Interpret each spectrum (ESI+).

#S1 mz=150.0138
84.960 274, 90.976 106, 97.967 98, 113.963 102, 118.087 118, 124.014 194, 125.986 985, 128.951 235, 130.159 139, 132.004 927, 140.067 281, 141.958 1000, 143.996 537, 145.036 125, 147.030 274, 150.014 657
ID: Neutral losses: H2O to 132.004. tR 6 s.

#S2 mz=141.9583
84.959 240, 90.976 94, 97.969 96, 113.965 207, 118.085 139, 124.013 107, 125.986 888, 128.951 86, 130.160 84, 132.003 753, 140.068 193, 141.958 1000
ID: Neutral losses: CO2 to 97.969. tR 34 s.

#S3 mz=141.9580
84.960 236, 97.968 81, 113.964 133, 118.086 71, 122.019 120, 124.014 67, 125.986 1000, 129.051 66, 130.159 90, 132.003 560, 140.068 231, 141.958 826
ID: Neutral losses: CO to 113.964. tR 79 s.

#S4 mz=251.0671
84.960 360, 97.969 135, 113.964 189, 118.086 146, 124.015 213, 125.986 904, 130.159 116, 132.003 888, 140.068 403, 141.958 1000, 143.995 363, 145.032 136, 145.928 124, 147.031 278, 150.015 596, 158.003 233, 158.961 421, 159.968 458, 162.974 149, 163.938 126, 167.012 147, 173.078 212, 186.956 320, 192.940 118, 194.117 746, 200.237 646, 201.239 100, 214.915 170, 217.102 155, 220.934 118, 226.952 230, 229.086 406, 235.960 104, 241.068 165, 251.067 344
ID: Unassigned. tR 124 s.

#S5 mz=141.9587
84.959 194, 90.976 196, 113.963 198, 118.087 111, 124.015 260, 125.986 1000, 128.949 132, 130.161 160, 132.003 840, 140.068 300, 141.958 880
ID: Neutral losses: CO to 113.963. tR 132 s.

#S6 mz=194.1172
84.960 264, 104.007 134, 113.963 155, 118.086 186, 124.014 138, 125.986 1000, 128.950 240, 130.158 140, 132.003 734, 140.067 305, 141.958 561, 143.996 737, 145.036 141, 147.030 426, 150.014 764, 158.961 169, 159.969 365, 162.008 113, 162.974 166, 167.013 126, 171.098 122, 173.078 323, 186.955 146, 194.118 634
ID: No confident match or formula. tR 163 s.

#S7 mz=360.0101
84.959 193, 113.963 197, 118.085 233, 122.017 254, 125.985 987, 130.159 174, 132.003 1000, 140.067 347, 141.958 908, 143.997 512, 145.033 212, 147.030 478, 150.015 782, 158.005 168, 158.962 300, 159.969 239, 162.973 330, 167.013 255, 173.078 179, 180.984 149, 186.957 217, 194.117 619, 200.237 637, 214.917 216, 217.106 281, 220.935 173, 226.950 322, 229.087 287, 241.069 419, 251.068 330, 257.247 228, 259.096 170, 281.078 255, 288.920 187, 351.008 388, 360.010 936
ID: Unknown. tR 172 s.

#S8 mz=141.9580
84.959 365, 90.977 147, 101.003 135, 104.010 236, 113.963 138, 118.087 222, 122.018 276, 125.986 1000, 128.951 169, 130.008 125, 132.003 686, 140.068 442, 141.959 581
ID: Neutral losses: CO to 113.963. tR 181 s.

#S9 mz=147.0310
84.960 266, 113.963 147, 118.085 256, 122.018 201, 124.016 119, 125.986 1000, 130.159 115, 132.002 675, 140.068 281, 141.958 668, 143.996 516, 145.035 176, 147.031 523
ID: No annotation. tR 193 s.

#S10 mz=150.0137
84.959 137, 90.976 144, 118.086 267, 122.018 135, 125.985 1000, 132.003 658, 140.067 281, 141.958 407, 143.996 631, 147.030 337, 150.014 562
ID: Neutral losses: H2O to 132.003, CO to 122.018. tR 223 s.

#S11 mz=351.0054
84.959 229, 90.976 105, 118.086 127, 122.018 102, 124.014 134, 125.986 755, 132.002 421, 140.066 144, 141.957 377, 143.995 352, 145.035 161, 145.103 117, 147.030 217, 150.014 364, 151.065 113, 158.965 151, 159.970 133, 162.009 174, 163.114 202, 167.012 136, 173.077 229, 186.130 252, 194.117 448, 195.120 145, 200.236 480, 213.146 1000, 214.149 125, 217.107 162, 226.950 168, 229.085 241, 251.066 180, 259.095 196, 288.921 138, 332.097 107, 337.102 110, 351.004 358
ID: No confident match or formula. tR 253 s.

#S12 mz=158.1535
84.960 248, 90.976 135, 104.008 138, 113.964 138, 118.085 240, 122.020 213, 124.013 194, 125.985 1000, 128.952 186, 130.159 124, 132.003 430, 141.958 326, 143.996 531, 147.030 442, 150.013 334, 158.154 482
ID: Neutral losses: CO to 130.159. tR 306 s.

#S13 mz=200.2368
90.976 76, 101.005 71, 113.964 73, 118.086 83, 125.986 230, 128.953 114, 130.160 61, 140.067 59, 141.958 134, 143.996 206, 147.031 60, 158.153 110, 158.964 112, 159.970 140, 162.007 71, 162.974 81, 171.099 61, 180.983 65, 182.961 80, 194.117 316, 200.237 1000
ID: Tentative composition C13H30N+. Some main peaks are unassigned, so the spectrum may be mixed. tR 423 s.

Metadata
Mass spectrometer: maXis
Run type: blank
Method: C18 RP-UHPLC, Bruker maXis Impact
Title: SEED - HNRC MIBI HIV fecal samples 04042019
